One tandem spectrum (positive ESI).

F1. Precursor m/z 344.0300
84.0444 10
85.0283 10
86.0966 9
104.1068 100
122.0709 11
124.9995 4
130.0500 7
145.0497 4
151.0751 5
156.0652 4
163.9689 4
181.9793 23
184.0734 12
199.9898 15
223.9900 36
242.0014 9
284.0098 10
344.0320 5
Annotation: Fragments with one fitting formula: 130.0500 C5H8NO3+, 122.0709 C6H8N3+, 104.1068 C5H14NO+, 86.0966 C5H12N+, 85.0283 C4H5O2+, 84.0444 C4H6NO+. Elutes at 0.3 min.

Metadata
Organism or sample type: Mus musculus
Instrument: Q Exactive
Preparation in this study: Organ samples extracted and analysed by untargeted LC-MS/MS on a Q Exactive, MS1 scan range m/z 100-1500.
Material: liver
Sex: female
Dataset: ABX 3D Mouse Plates 22-28
